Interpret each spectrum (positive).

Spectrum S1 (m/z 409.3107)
109.102 4 C8H13+
135.083 6 C9H11O+
135.119 5
137.096 13 C9H13O+
147.118 5 C11H15+
159.119 5 C12H15+
163.113 4 C11H15O+
163.150 3 C12H19+
175.107 4
175.147 3
179.069 4
187.149 3 C14H19+
189.164 4 C14H21+
191.145 3 C13H19O+
193.080 4
201.168 6
203.145 35 C14H19O+
205.157 4
217.158 14 C15H21O+ (C13H20O lost)
243.175 4 C17H23O+ (C11H18O lost)
351.178 4
409.310 100 precursor
Likely formula C28H40O2 ([M+H]+, ion C28H41O2+). This scan alone may not settle the call. RT = 7.7 min.
Structure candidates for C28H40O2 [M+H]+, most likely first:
  CC1CC(=O)CC2(C)C1CCC1(C)C2CC=C2C3=C(CCC(C)(C)C3=O)CCC21C, p=15%
  CC1(C)CC(=O)C2=C(C1)C1=CCC3C(C)(CCC4C(C)(C)C(=O)CCC43C)C1CC2, p=8%
  other, p=77%

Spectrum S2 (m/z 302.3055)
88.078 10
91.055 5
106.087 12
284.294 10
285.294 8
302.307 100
Composition C18H40NO2+; not identified further. RT = 5.9 min

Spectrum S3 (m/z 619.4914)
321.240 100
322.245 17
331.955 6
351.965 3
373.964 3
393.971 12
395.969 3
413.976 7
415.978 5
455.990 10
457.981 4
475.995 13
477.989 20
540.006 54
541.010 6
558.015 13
Composition C36H68NaO6+; not identified further. RT = 7.2 min

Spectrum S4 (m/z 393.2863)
139.005 4
209.130 7 C11H17N2O2+ (C10H20N2O lost)
292.204 8 C16H26N3O2+ (C5H11NO lost)
293.187 9 C16H25N2O3+ (C5H12N2 lost)
294.192 3
302.189 13
303.193 4
376.261 100 C21H34N3O3+ (NH3 lost)
377.263 32
378.267 3
Tentatively CC(C)(C)C(=O)Nc1cc(NC(=O)C(C)(C)C)cc(NC(=O)C(C)(C)C)c1 (C21H33N3O3, [M+NH4]+). Class: Benzene and substituted derivatives. RT = 5.5 min.
Structure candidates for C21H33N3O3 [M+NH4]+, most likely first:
  CC(C)(C)C(=O)Nc1cc(NC(=O)C(C)(C)C)cc(NC(=O)C(C)(C)C)c1, p=67%
  N-[3,5-bis(2-methylbutanoylamino)phenyl]-2-methylbutanamide, CCC(C)C(=O)Nc1cc(NC(=O)C(C)CC)cc(NC(=O)C(C)CC)c1, p=5%
  other, p=28%

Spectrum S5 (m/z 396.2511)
84.082 3
95.087 3
109.068 5
123.042 4
155.009 8
187.030 3
207.104 4 C12H15O3+ (C6H24NO3P lost)
208.055 4
209.078 7
224.238 100 C15H30N+ (C3H9O6P lost)
225.242 21
242.249 20 C15H32NO+ (C3H7O5P lost)
322.222 8
349.250 6
376.263 5
377.271 4
378.241 6 C18H37NO5P+ (H2O lost)
Likely formula C18H38NO6P ([M+H]+, ion C18H39NO6P+). RT = 5.6 min

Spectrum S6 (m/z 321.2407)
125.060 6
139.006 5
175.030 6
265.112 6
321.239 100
Ion formula probably C18H34NaO3+. This scan alone may not settle the call. RT = 7.2 min

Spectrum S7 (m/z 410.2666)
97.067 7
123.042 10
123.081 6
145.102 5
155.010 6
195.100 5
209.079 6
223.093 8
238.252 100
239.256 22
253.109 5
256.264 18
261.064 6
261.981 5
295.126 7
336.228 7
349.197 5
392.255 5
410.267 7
Ion formula probably C19H41NO6P+. This scan alone may not settle the call. RT = 6.0 min

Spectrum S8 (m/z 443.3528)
95.085 9 C7H11+
105.071 8 C8H9+
107.087 10 C8H11+
109.103 14 C8H13+
121.102 17 C9H13+
123.042 15
133.103 8 C10H13+
135.118 8 C10H15+
149.134 15 C11H17+
177.165 100 C13H21+
178.169 13
189.165 21 C14H21+
193.082 6
195.101 7
203.181 20 C15H23+
204.184 7
237.113 14
238.119 8
251.123 7
311.145 6
383.294 7 C26H39O2+ (C3H8O lost)
441.339 7
Likely formula C29H46O3 ([M+H]+, ion C29H47O3+). RT = 7.3 min

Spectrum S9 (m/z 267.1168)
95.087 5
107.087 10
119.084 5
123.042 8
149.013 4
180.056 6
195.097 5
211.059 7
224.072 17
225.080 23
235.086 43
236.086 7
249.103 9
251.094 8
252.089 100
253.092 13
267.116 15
Likely metal adduct ion. RT = 5.8 min

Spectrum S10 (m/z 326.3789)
121.061 1
179.065 1
184.208 3 C12H26N+ (C10H22 lost)
186.223 24 C12H28N+ (C10H20 lost)
187.227 2
237.108 1
326.379 100 precursor
Tentatively Didecyl-dimethylammonium, CCCCCCCCCC[N+](C)(C)CCCCCCCCCC or a related isomer (C22H48N, [M]+). Class: Organonitrogen compounds. This scan alone may not settle the call. RT = 7.4 min.
Structure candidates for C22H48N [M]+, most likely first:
  Didecyl-dimethylammonium, CCCCCCCCCC[N+](C)(C)CCCCCCCCCC, p=53%
  other, p=47%

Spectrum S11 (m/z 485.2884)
83.088 7
95.088 6
98.985 9 H4O4P+
137.058 7
155.011 17 C3H8O5P+
173.023 6
179.073 4 C10H11O3+
181.085 5
193.085 4 C11H13O3+
195.103 6 C11H15O3+
197.079 5
209.079 8
211.093 5
223.093 8
237.108 9
295.152 5
313.276 100 C19H37O3+ (C3H9O6P lost)
314.279 16
315.281 6
419.177 7
437.190 7
483.300 5
Likely the lipid LPG 16:0 (C22H45O9P, [M+H]+). RT = 6.7 min

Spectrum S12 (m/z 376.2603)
125.072 2 C6H9N2O+
126.056 3 C6H8NO2+
191.118 1 C11H15N2O+ (C10H19NO2 lost)
208.145 4 C11H18N3O+ (C10H16O2 lost)
209.129 20 C11H17N2O2+ (C10H17NO lost)
210.129 2
218.130 7 C12H16N3O+ (C9H18O2 lost)
219.114 3 C12H15N2O2+ (C9H19NO lost)
274.193 1
275.176 12 C16H23N2O2+ from *c1cc(NC(=O)C(C)(C)C)cc(NC(=O)C(C)(C)C)c1
276.178 2
292.203 27 C16H26N3O2+ from *Nc1cc(NC(=O)C(C)(C)C)cc(NC(=O)C(C)(C)C)c1
293.187 17 C16H25N2O3+ (C5H9N lost)
294.192 3
302.187 31 C17H24N3O2+ (C4H10O lost)
303.191 6
358.250 4 C21H32N3O2+ (H2O lost)
359.253 1
376.260 100 precursor
Likely CC(C)(C)C(=O)Nc1cc(NC(=O)C(C)(C)C)cc(NC(=O)C(C)(C)C)c1 (C21H33N3O3, [M+H]+). Class: Benzene and substituted derivatives. RT = 5.5 min.
Structure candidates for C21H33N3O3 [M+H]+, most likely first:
  CC(C)(C)C(=O)Nc1cc(NC(=O)C(C)(C)C)cc(NC(=O)C(C)(C)C)c1, p=71%
  other, p=29%

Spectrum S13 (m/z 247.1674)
97.067 6
107.058 6
123.085 4
124.088 100 C6H10N3+ (C6H9N3 lost)
137.094 4
148.088 20 C8H10N3+ (C4H9N3 lost)
159.117 4
165.116 11 C8H13N4+ (C4H6N2 lost)
218.133 6
Ion formula probably C12H19N6+. RT = 7.9 min

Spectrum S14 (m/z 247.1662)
83.062 5 C4H7N2+ (C8H12N4 lost)
95.084 4
107.061 13 C6H7N2+ (C6H12N4 lost)
116.970 5
124.087 100 C6H10N3+ (C6H9N3 lost)
148.087 22 C8H10N3+ (C4H9N3 lost)
165.113 7 C8H13N4+ (C4H6N2 lost)
167.983 3
189.117 4
189.996 4
Ion formula probably C12H19N6+. RT = 8.5 min

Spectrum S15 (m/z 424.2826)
84.082 5 C5H10N+
109.102 3
121.101 6 C9H13+
135.117 4
155.014 4
159.118 6 C12H15+
161.134 5 C12H17+
163.074 6
179.068 4
181.087 4
195.101 7
209.078 5
213.170 4
223.096 4
237.108 7
252.271 100 C17H34N+ (C3H9O6P lost)
253.272 12
270.279 19 C17H36NO+ (C3H7O5P lost)
271.283 10
350.250 4 C17H37NO4P+ (C3H6O2 lost)
406.270 7
407.278 4
A weak lead: LPE O-15:1, C20H42NO6P, [M+H]+. RT = 6.2 min

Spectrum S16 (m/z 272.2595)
86.061 10 C4H8NO+ (C12H26O lost)
100.078 19
118.087 4
133.101 4
148.085 3
254.249 100 C16H32NO+ (H2O lost)
255.250 20
256.263 7
272.260 20 precursor
Likely formula C16H33NO2 ([M+H]+, ion C16H34NO2+). RT = 5.4 min.
Structure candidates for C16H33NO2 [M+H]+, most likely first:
  CCCCCCCCCCCCN1CCOC(O)C1 (in silico), p=11%
  other, p=89%

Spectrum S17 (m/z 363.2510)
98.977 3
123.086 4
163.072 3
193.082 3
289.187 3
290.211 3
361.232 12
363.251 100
Ion formula probably C20H36NaO4+. This scan alone may not settle the call. RT = 5.6 min

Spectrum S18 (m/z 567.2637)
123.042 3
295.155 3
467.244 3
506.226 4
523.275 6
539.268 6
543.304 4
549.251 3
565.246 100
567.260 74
Ranked ion formulas (unconfirmed): C33H40KN2O4+ (score 0.11, explains 85%). RT = 6.9 min

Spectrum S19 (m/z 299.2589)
67.055 17 C5H7+
71.086 35 C5H11+
79.056 26
81.071 69 C6H9+
83.088 17
93.070 18 C7H9+
95.086 52 C7H11+
97.103 24 C7H13+
105.072 15 C8H9+ (C10H26O3 lost)
107.087 26 C8H11+ (C10H24O3 lost)
109.102 44 C8H13+ (C10H22O3 lost)
119.085 16 C9H11+ (C9H24O3 lost)
121.102 17 C9H13+ (C9H22O3 lost)
123.117 60 C9H15+ (C9H20O3 lost)
133.102 31 C10H13+ (C8H22O3 lost)
135.119 13 C10H15+ (C8H20O3 lost)
141.128 100 C9H17O+ (C9H18O2 lost)
147.117 23 C11H15+ (C7H20O3 lost)
161.133 14 C12H17+ (C6H18O3 lost)
169.159 12 C11H21O+ (C7H14O2 lost)
235.244 15 C17H31+ (CH2O2 + H2O lost)
263.238 12 C18H31O+ (2 H2O lost)
Tentatively 10-Oxooctadecanoic acid, CCCCCCCCC(=O)CCCCCCCCC(=O)O (C18H34O3, [M+H]+). Class: Fatty Acyls. RT = 7.2 min.
Structure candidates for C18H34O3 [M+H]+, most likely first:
  10-Oxooctadecanoic acid, CCCCCCCCC(=O)CCCCCCCCC(=O)O, p=65%
  other, p=35%

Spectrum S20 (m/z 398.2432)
109.101 1 C8H13+
113.061 1 C6H9O2+
123.041 2
139.075 2
153.092 1
155.014 3
209.078 2
224.237 30 C15H30N+ (C6H3N2NaO3 lost)
225.075 1
225.241 7
237.119 1
241.074 1
242.249 7
243.252 4
303.231 1
322.216 2
378.241 1
379.315 1
396.256 3
398.242 100 precursor
Tentatively CC(C)(C)C(=O)Nc1cc(NC(=O)C(C)(C)C)cc(NC(=O)C(C)(C)C)c1 (C21H33N3O3, [M+Na]+). This ion alone may not settle the call. RT = 5.6 min

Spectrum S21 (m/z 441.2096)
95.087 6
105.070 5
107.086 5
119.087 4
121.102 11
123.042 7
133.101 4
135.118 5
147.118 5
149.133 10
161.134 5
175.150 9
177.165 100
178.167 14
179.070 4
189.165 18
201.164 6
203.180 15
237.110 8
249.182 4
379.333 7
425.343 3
Ranked ion formulas (unconfirmed): C17H33N2O11+ (score 0.24, explains 90%). Fragments with one fitting formula: 161.134 C12H17+, 149.133 C11H17+, 135.118 C10H15+, 121.102 C9H13+, 107.086 C8H11+, 95.087 C7H11+. RT = 7.3 min

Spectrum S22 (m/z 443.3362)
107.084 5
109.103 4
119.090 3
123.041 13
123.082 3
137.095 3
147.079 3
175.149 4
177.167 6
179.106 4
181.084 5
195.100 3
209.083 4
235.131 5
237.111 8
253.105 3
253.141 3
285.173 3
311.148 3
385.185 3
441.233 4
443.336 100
Fragments with one fitting formula: 123.082 C8H11O+, 109.103 C8H13+. RT = 7.5 min

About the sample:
Species: Rhinoceros unicornis
Instrument: maXis
Study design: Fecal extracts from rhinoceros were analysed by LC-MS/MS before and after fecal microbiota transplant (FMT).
Material: feces
Method: maXis C18 UHPLC positive
Extract: methanol
Data set: SD Zoo - Rhino FMT - Maxis
Keywords: Rhino, fecal
